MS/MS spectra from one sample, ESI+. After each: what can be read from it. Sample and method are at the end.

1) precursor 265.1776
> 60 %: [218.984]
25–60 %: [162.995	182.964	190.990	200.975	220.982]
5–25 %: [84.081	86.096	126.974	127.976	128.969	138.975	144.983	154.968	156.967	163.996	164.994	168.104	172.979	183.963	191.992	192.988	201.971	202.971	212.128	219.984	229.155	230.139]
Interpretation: Tentative composition C11H25N2O5+. This scan alone may not settle the call. Some main peaks are unassigned, so the spectrum may be mixed. RT = 0.2 min

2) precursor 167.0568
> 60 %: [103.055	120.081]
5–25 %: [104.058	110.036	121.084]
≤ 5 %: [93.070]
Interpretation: Ion formula C6H7N4O2+; adduct and structure open. Some main peaks are unassigned, so the spectrum may be mixed. RT = 0.5 min

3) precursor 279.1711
> 60 %: [120.081 [C8H10N+]]
5–25 %: [86.097 [C5H12N+]	103.054 [C8H7+]	121.085]
Interpretation: Tentatively H-Phe-Leu-OH, CC(C)CC(NC(=O)C(N)Cc1ccccc1)C(=O)O or a related isomer (C15H22N2O3, [M+H]+). Likely class: Carboxylic acids and derivatives. RT = 3.0 min

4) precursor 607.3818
> 60 %: [197.129 [C10H17N2O2+]	213.124 [C10H17N2O3+]	296.197 [C15H26N3O3+]]
25–60 %: [169.135 [C9H17N2O+]	395.266]
5–25 %: [72.080 [C4H10N+]	116.070 [C5H10NO2+]	198.133	214.127	297.203	312.194 [C15H26N3O4+]	367.269	396.272	607.382 [C30H51N6O7+ precursor]]
≤ 5 %: [170.136	298.211 [C10H28N5O5+]	393.247	394.258]
Interpretation: Tentatively CC(C)C(NC(=O)C1CCCN1)C(=O)NC(C(=O)NC(C(=O)N1CCCC1C(=O)N1CCCC1C(=O)O)C(C)C)C(C)C or a related isomer (C30H50N6O7, [M+H]+). Likely class: Polypeptides. RT = 3.1 min.
Ranked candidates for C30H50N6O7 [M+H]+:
  CC(C)C(NC(=O)C1CCCN1)C(=O)NC(C(=O)NC(C(=O)N1CCCC1C(=O)N1CCCC1C(=O)O)C(C)C)C(C)C 64%
  CC(C)C(N)C(=O)N1CCCC1C(=O)NC(C(=O)NC(C(=O)N1CCCC1C(=O)N1CCCC1C(=O)O)C(C)C)C(C)C (in silico) 4%
  something else 32%

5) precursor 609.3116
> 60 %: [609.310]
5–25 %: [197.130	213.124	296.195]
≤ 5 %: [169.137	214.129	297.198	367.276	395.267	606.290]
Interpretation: Ion formula C26H50NaO14+; adduct and structure open. This ion alone may not settle the call. RT = 3.3 min

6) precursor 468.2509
> 60 %: [344.175]
25–60 %: [345.180]
5–25 %: [285.160 [C17H21N2O2+]	343.168	346.178	468.251 [C26H34N3O5+ precursor]]
≤ 5 %: [225.138 [C15H17N2+]]
Interpretation: Tentative composition C26H34N3O5+. This scan alone may not settle the call. RT = 3.8 min

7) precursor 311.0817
> 60 %: [156.077 [C6H10N3O2+ from *Nc1cc(OC)nc(OC)n1]]
25–60 %: [108.045 [C6H6NO+]	156.012 [C6H6NO2S+ from *S(=O)(=O)c1ccc(N)cc1]]
5–25 %: [92.050 [C6H6N+ from *c1ccc(N)cc1]	154.061 [C6H8N3O2+ from *Nc1cc(OC)nc(OC)n1]	155.069	157.079	173.059	218.025 [C6H8N3O4S+ from *S(=O)(=O)Nc1cc(OC)nc(OC)n1]	245.104 [C12H13N4O2+]	311.081 [C12H15N4O4S+ precursor]]
≤ 5 %: [141.053	230.081]
Interpretation: Likely Sulfadimethoxine, COc1cc(NS(=O)(=O)c2ccc(N)cc2)nc(OC)n1 (C12H14N4O4S, [M+H]+). Likely class: Benzene and substituted derivatives. RT = 3.9 min.
Ranked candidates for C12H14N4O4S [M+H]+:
  Sulfadimethoxine, COc1cc(NS(=O)(=O)c2ccc(N)cc2)nc(OC)n1 79%
  sulphamoprine, COc1cc(OC)nc(NS(=O)(=O)c2ccc(N)cc2)n1 9%
  Sulfadoxine, COc1ncnc(NS(=O)(=O)c2ccc(N)cc2)c1OC 5%
  something else 7%

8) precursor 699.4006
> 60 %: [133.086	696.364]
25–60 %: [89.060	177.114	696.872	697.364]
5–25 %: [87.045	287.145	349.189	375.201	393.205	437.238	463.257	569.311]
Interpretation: Small ions: 89.060 C4H9O2+, 87.045 C4H7O2+. RT = 4.0 min

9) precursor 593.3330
> 60 %: [343.167 [C19H23N2O4+]	344.173]
25–60 %: [593.333 [C33H45N4O6+ precursor]]
5–25 %: [345.177	468.250 [C26H34N3O5+]	469.256 [C28H37O6+]	591.318]
≤ 5 %: [466.235	467.241 [C28H35O6+]	470.261]
Interpretation: Ion C33H45N4O6+, likely [M+H]+ of C33H44N4O6; structure open. Likely class: Tetrapyrroles and derivatives. RT = 4.1 min.
Ranked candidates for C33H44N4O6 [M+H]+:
  CCC1=C(C)C(=O)NC1CC1=NC(=Cc2[nH]c(CC3NC(=O)C(CC)C3C)c(C)c2CCC(=O)O)C(CCC(=O)O)=C1C (in silico) 12%
  CCC=C(C)C(Cc1[nH]c(C=C2N=C(CC3NC(=O)C(C)=C3CC)C(C)=C2CCC(=O)O)c(CCC(=O)O)c1C)NC=O 4%
  something else 84%

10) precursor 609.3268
> 60 %: [180.103 [C10H14NO2+]]
25–60 %: [303.171 [C17H23N2O3+]	358.189]
5–25 %: [124.077 [C7H10NO+]	181.105	183.086	301.154	304.172	317.149	357.181	359.190	483.266	484.244 [C26H34N3O6+]	607.349]
≤ 5 %: [164.071 [C9H10NO2+]	166.088 [C9H12NO2+]	287.136 [C11H19N4O5+]	482.255 [C28H36NO6+]	484.282	485.234 [C31H33O5+]]
Interpretation: Ion C33H45N4O7+, likely [M+H]+ of C33H44N4O7; structure open. Likely class: Tetrapyrroles and derivatives. RT = 4.4 min.
Ranked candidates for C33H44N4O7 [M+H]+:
  CCC1=C(C)C(Cc2[nH]c(Cc3[nH]c(CC4NC(=O)C(C)=C4CCO)c(C)c3CCC(=O)O)c(CCC(=O)O)c2C)NC1=O 30%
  CC=C1C(=O)NC(Cc2[nH]c(Cc3[nH]c(=CC4NC(=O)C(C)C4CC)c(=CO)c3CCC(=O)O)c(CCC(=O)O)c2C)C1C 4%
  CCC1C(=O)NC(Cc2[nH]c(Cc3[nH]c(C=C4NC(=O)C(C)C4CC)c(C)c3CCC(=O)O)c(CCC(=O)O)c2C)C1=CO 4%
  something else 62%

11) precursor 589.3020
> 60 %: [464.219 [C26H30N3O5+]	465.226 [C28H33O6+]	466.233 [C26H32N3O5+]]
25–60 %: [299.141 [C17H19N2O3+]	589.302 [C33H41N4O6+ precursor]]
5–25 %: [333.184	346.192 [C22H24N3O+]	348.207 [C22H26N3O+]	392.198 [C23H26N3O3+]	405.205	406.214 [C24H28N3O3+]	407.215	421.238	422.240	447.216 [C28H31O5+]	467.236]
≤ 5 %: [300.141	349.209]
Interpretation: Ion C33H41N4O6+, likely [M+H]+ of C33H40N4O6; structure open. Likely class: Tetrapyrroles and derivatives. RT = 4.6 min.
Ranked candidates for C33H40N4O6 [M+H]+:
  CC=C1C(=CC2=NC(=Cc3[nH]c(CC4NC(=O)C(CC)=C4C)c(C)c3CCC(=O)O)C(CCC(=O)O)=C2C)NC(=O)C1C (in silico) 13%
  something else 87%

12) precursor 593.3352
> 60 %: [180.103 [C10H14NO2+]]
25–60 %: [303.171 [C17H23N2O3+]]
5–25 %: [181.108	304.175	343.167 [C19H23N2O4+]	344.174	468.251]
≤ 5 %: [345.175	470.270]
Interpretation: Tentatively Urobilinogen, CCC1=C(C)C(Cc2[nH]c(Cc3[nH]c(CC4NC(=O)C(C)=C4CC)c(C)c3CCC(=O)O)c(CCC(=O)O)c2C)NC1=O (C33H44N4O6, [M+H]+). Likely class: Tetrapyrroles and derivatives. RT = 5.4 min.
Ranked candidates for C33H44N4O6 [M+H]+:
  Urobilinogen, CCC1=C(C)C(Cc2[nH]c(Cc3[nH]c(CC4NC(=O)C(C)=C4CC)c(C)c3CCC(=O)O)c(CCC(=O)O)c2C)NC1=O 65%
  CCC1=C(C)C(Cc2[nH]c(Cc3[nH]c(CC4NC(=O)C(CC)=C4C)c(C)c3CCC(=O)O)c(CCC(=O)O)c2C)NC1=O 6%
  something else 29%

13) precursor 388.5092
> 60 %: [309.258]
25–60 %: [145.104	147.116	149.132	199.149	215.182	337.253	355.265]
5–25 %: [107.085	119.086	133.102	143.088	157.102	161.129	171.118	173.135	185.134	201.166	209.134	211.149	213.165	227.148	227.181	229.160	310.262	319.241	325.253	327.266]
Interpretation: Small ions: 171.118 C13H15+, 157.102 C12H13+, 133.102 C10H13+, 119.086 C9H11+. RT = 5.7 min

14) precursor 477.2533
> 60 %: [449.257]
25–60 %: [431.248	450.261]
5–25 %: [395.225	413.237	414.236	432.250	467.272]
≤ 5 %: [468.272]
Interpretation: Precursor loses CO to 449.257, CH2O2 to 431.248, CH2O2 + H2O to 413.237. RT = 5.9 min

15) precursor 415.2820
> 60 %: [415.282 [C24H40NaO4+ precursor]]
25–60 %: [357.280]
5–25 %: [149.133 [C11H17+]	163.148 [C12H19+]	215.180 [C16H23+]	358.282	413.241]
≤ 5 %: [133.102 [C10H13+]	161.134 [C12H17+]	177.130	339.271 [C24H35O+]	359.293]
Interpretation: Ion C24H40NaO4+, likely [M+Na]+ of C24H40O4; structure open. Likely class: Steroids and steroid derivatives. RT = 6.0 min.
Ranked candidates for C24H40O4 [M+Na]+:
  Deoxycholic acid, CC(CCC(=O)O)C1CCC2C3CCC4CC(O)CCC4(C)C3CC(O)C12C 23%
  11beta,12beta-Dihydroxy-5beta-cholan-24-oic Acid, CC(CCC(=O)O)C1CCC2C3CCC4CCCCC4(C)C3C(O)C(O)C12C 11%
  1beta,3alpha-Dihydroxy-5beta-cholan-24-oic Acid, CC(CCC(=O)O)C1CCC2C3CCC4CC(O)CC(O)C4(C)C3CCC12C 10%
  CC(CCC(=O)O)C1CCC2C3CCC4CC(O)CCC4(C)C3C(O)CC12C 8%
  Isodeoxycholic acid, CC(CCC(=O)O)C1CCC2C3C(O)CC4CCCCC4(C)C3CC(O)C12C 6%
  something else 42%

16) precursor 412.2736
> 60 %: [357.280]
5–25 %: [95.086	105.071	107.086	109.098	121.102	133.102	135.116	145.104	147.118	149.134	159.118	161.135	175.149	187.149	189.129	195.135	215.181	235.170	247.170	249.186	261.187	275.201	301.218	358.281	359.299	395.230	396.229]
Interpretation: Small ions: 159.118 C12H15+, 149.134 C11H17+, 147.118 C11H15+, 133.102 C10H13+, 121.102 C9H13+, 107.086 C8H11+, 105.071 C8H9+, 95.086 C7H11+. RT = 6.0 min

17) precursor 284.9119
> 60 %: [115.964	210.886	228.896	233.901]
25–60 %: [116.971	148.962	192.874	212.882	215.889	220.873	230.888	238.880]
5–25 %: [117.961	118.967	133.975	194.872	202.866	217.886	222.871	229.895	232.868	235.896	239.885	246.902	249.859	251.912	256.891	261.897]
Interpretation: Reads as inorganic or metal-containing ion. RT = 11.1 min

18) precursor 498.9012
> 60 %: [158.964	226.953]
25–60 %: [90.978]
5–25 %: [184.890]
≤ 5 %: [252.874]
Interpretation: Probably not a sample metabolite as such: salt cluster ion, C7H3O10F6Na6+. RT = 12.2 min

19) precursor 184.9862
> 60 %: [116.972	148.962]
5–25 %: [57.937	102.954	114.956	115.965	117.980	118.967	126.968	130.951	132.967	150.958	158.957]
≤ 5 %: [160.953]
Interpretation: Reads as inorganic or metal-containing ion. RT = 12.2 min

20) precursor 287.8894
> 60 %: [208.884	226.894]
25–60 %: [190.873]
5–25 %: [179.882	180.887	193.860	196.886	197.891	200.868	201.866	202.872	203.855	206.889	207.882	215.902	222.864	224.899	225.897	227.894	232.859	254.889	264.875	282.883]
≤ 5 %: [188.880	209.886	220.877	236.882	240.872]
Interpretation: Reads as inorganic or metal-containing ion. RT = 12.4 min

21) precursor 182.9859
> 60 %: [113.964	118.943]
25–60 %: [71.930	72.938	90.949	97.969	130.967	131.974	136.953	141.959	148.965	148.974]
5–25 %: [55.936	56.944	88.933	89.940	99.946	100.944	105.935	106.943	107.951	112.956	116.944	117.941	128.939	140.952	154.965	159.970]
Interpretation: Reads as inorganic or metal-containing ion. RT = 12.4 min

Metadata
Organism: Homo sapiens
MS platform: impact
This injection: treatment: surgery (ileocolonic resection or colectomy); material: feces; clinical group: Crohn's disease
Dataset: SEED Grants - IBD Fecal
MassIVE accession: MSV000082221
